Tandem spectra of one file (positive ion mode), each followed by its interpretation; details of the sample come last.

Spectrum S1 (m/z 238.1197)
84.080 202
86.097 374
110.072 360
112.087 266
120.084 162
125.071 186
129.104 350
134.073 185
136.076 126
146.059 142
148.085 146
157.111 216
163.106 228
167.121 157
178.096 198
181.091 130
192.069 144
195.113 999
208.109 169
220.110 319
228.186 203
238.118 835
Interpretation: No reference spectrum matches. Formula candidates: C11H16N3O3+ 0.48. Mass differences fit H2O to 220.110, CH2O to 208.109, HNCO to 195.113. Low-mass fragments fit 86.097 C5H12N+, 84.080 C5H10N+. Possible markers: 86.097 (leucine or isoleucine immonium), 84.080 (lysine or pipecolate immonium). Elutes at 0.6 min.

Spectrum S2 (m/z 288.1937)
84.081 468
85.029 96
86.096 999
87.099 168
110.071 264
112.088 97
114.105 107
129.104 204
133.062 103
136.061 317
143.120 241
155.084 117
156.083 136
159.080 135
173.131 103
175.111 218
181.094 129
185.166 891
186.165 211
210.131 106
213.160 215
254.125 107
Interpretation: Ion formula probably C13H26N3O4+. Elutes at 0.8 min.
Annotated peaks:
213.160 = C11H21N2O2+
185.166 = C10H21N2O+
175.111 = C12H15O+
159.080 = C11H11O+
136.061 = C4H10NO4+
133.062 = C4H9N2O3+
112.088 = C5H10N3+
110.071 = C5H8N3+
86.096 = C5H12N+
85.029 = C4H5O2+
84.081 = C5H10N+

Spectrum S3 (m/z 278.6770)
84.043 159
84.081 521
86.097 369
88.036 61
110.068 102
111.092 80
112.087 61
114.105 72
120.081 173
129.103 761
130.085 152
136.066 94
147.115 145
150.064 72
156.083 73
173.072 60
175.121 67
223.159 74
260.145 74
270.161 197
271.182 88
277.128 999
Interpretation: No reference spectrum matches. No confident formula. Elutes at 0.8 min.

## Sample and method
Source: Eggerthella lenta
Acquired on: maXis
Study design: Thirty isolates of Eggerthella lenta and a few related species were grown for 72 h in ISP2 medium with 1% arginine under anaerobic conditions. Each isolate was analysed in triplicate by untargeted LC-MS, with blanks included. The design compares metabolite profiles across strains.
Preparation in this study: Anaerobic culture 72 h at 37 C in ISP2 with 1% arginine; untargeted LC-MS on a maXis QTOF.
This injection: medium: ISP2 with 1% arginine; setting: anaerobic, 37 C; time: 72 h; method: maXis; strain: DSM15644
Dataset: UCSF E lenta cultures of 30 isolates
